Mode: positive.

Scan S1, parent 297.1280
strong (>30%): 173.054 205.081 [C6H10N6NaO+ loss of C3H8O3] 235.091 [C7H12N6NaO2+ loss of C2H6O2] 237.107 [C7H14N6NaO2+ loss of C2H4O2] 249.107 [C8H14N6NaO2+ loss of CH4O2]
medium (5-30%): 57.070 [C4H9+] 67.054 [C5H7+] 71.086 [C5H11+] 81.070 95.085 99.080 107.049 109.101 121.101 175.070 257.045 267.117 [C8H16N6NaO3+ loss of CH2O] 273.042 274.046 275.072 279.232 297.127 [precursor]
weak (<5%): 69.070 [C5H9+] 81.034 [C5H5O+] 93.070 215.014 255.032 256.029
Result: Ion formula probably C9H18N6NaO4+. tR 1.6 min.
Candidates for C9H18N6O4 [M+Na]+, with the chance of each: COCNc1nc(NCOC)nc(N(CO)CO)n1: 8% | COCN(COC)c1nc(N)nc(N(CO)CO)n1: 7% | COCN(CO)c1nc(N)nc(N(CO)COC)n1 (in silico): 7% | something else: 78%

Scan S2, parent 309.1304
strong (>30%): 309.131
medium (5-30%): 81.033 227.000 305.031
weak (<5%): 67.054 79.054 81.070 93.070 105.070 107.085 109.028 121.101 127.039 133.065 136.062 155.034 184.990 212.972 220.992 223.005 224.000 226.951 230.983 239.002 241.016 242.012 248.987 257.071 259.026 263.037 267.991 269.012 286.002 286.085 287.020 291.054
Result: Ion formula C14H22NaO6+; adduct and structure open. This ion alone may not settle the call. tR 1.7 min.

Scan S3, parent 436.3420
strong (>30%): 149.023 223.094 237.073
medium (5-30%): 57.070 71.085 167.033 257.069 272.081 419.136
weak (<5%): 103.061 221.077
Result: Ion formula C26H46NO4+; adduct and structure open. Some main peaks are unassigned, so the spectrum may be mixed. tR 1.7 min.

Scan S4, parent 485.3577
strong (>30%): 102.091 [C5H12NO+] 485.358 [precursor]
medium (5-30%): 123.117 [C9H15+] 128.107 [C7H14NO+] 184.170 [C11H22NO+] 257.069 275.080 285.064 302.196 [C15H28NO5+] 303.074 421.157 439.165
Result: [M+H]+ of C26H48N2O6; best candidate, uncertain: CC1(C)CC(OC(=O)CCC(=O)OC2CC(C)(C)N(CCO)C(C)(C)C2)CC(C)(C)N1CCO. tR 1.7 min.
Candidates for C26H48N2O6 [M+H]+, with the chance of each: CC1(C)CC(OC(=O)CCC(=O)OC2CC(C)(C)N(CCO)C(C)(C)C2)CC(C)(C)N1CCO: 69% | CCON1C(C)(C)CC(OC(=O)CCC(=O)OC2CC(C)(C)N(OCC)C(C)(C)C2)CC1(C)C: 4% | something else: 27%

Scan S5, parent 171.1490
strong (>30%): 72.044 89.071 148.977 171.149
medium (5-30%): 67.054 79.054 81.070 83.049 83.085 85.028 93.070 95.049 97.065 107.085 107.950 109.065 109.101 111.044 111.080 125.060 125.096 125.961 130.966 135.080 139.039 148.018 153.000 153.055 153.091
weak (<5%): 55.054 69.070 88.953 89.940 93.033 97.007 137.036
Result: [M+H]+ of C9H18N2O; a weak lead is 3-Cyclohexyl-1,1-dimethylurea, CN(C)C(=O)NC1CCCCC1 or something close to it. tR 1.7 min.

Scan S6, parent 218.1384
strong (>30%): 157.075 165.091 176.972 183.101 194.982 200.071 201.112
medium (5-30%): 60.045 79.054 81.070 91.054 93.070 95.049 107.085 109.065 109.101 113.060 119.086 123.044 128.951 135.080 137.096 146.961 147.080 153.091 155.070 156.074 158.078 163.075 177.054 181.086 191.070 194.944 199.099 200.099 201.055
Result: Ion formula C10H20NO4+; adduct and structure open. tR 1.7 min.

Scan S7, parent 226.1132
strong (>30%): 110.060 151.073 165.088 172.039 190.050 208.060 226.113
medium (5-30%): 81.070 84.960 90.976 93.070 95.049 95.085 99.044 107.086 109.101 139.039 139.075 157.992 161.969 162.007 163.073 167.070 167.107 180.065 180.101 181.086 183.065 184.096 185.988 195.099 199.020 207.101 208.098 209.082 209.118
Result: Unassigned. tR 1.8 min.

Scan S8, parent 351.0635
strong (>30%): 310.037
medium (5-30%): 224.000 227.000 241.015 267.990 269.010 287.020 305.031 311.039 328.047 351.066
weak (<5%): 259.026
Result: Probably not a sample metabolite as such: iron adduct ion, FeC14H19N2O5+. tR 1.8 min.

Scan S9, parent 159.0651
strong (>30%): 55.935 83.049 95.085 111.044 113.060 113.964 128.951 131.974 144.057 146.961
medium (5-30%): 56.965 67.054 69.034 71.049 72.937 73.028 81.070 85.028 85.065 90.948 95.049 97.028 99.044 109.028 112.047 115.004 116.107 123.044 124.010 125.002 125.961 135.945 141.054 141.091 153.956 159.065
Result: Ion formula C7H11O4+; adduct and structure open. tR 1.8 min.

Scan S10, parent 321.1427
strong (>30%): 321.141 [precursor]
medium (5-30%): 81.070 [C6H9+] 120.057 [C8H8O+•] 121.101 [C9H13+] 123.117 [C9H15+] 147.049 220.085 229.091 238.095 [C11H14N2O4+•] 250.105 [C11H17NNaO4+ loss of C3H5NO] 257.071 275.080 281.049
weak (<5%): 56.965 79.054 [C6H7+] 81.033 [C5H5O+] 93.070 [C7H9+] 123.044 [C7H7O2+] 137.036 146.040 149.096 [C10H13O+] 155.033 [C7H7O4+] 163.111 [C11H15O+] 165.090 [C10H13O2+] 183.101 [C10H15O3+] 185.117 [C10H17O3+] 198.090 [C13H12NO+] 201.111 [C10H17O4+] 219.079 221.093 241.074 257.046 263.039 280.062 285.148 303.160
Result: Ion formula probably C14H22N2NaO5+. This ion alone may not settle the call. tR 1.8 min.

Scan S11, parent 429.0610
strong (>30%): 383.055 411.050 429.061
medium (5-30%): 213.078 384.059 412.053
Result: Losses from the precursor: H2O to 411.050, CH2O2 to 383.055. tR 1.8 min.

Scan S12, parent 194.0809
strong (>30%): 81.033 [C5H5O+] 81.070 [C6H9+] 109.028 [C6H5O2+ loss of C4H7NO] 109.065 [C7H9O+ loss of C3H3NO2] 137.060 [C8H9O2+ loss of C2H3NO] 155.034 155.070 [C8H11O3+ loss of C2HN] 178.086 179.070
medium (5-30%): 67.018 [C4H3O+] 69.070 [C5H9+] 71.013 [C3H3O2+] 93.070 [C7H9+] 95.049 [C6H7O+ loss of C4H5NO2] 95.085 [C7H11+ loss of C3HNO3] 97.028 [C5H5O2+ loss of C5H7NO] 105.070 [C8H9+ loss of C2H3NO3] 112.076 [C6H10NO+ loss of C4H2O2] 113.964 122.096 [C8H12N+ loss of C2O3] 123.044 [C7H7O2+ loss of C3H5NO] 123.080 [C8H11O+ loss of C2HNO2] 127.039 [C6H7O3+ loss of C4H5N] 131.974 133.065 [C9H9O+ loss of CH3NO2] 136.039 [C7H6NO2+ loss of C3H6O] 137.023 [C7H5O3+ loss of C3H7N] 140.034 [C6H6NO3+ loss of C4H6] 150.091 [C9H12NO+ loss of CO2] 151.075 [C9H11O2+ loss of HNCO] 153.091 154.050 [C7H8NO3+ loss of C3H4] 161.059 165.088 177.054 [C10H9O3+ loss of NH3] 179.118
Result: Ion formula C10H12NO3+; adduct and structure open. tR 1.9 min.

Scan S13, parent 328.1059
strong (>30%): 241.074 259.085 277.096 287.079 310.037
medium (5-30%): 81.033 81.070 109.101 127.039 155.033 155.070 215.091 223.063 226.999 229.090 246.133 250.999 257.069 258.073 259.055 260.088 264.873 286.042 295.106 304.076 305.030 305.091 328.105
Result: Small ions: 155.070 C8H11O3+, 127.039 C6H7O3+, 109.101 C8H13+, 81.070 C6H9+, 81.033 C5H5O+. tR 1.9 min.

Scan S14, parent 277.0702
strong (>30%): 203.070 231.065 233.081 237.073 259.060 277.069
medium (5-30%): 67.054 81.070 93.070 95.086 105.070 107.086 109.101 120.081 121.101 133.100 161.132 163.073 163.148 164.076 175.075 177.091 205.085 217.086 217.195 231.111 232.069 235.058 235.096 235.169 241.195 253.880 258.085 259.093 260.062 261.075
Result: Losses from the precursor: H2O to 259.060, CO2 to 233.081, CH2O2 to 231.065, C2H2O3 to 203.070. Small ions: 107.086 C8H11+, 105.070 C8H9+, 95.086 C7H11+, 93.070 C7H9+, 81.070 C6H9+, 67.054 C5H7+. tR 1.9 min.

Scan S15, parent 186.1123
strong (>30%): 57.070 [C4H9+] 81.070 [C6H9+] 102.055 [C4H8NO2+ loss of C5H8O] 102.091 [C5H12NO+ loss of C4H4O2] 121.101 123.117 167.106
medium (5-30%): 67.054 [C5H7+] 79.054 [C6H7+] 82.073 85.028 [C4H5O2+] 85.065 [C5H9O+] 93.070 [C7H9+ loss of C2H7NO3] 95.085 [C7H11+ loss of C2H5NO3] 122.104 123.080 [C8H11O+ loss of CH5NO2] 124.120 125.060 [C7H9O2+ loss of C2H7NO] 131.085 139.112 149.096 168.110
weak (<5%): 97.065 [C6H9O+ loss of C3H7NO2] 107.085 [C8H11+ loss of CH5NO3] 111.044 [C6H7O2+ loss of C3H9NO]
Result: Ion C9H16NO3+, likely [M+H]+ of C9H15NO3; structure open. This scan alone may not settle the call. tR 2.0 min.
Candidates for C9H15NO3 [M+H]+, with the chance of each: CC(=O)CC(=O)NC(=O)CC(C)C (in silico): 6% | 2-methyl-N-(3-oxobutanoyl)butanamide, CCC(C)C(=O)NC(=O)CC(C)=O: 5% | N-(3-oxobutanoyl)pentanamide, CCCCC(=O)NC(=O)CC(C)=O: 4% | something else: 85%

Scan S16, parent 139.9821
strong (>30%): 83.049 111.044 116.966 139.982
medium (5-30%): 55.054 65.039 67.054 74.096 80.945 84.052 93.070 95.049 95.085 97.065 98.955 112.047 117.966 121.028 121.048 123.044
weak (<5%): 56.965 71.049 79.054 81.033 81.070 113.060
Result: No annotation. tR 2.0 min.

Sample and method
Organism or sample type: Alternaria
MS platform: Q Exactive
Preparation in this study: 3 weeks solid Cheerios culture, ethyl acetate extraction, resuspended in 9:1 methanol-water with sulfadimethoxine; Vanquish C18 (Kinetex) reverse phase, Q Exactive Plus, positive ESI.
Extract: ethyl acetate
Material: fungal culture extract
Method: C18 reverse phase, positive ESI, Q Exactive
Time: 3 weeks
Study: Chemical and Genetic Fungal Diversity
Tags: LCMS, ALTERNARIA
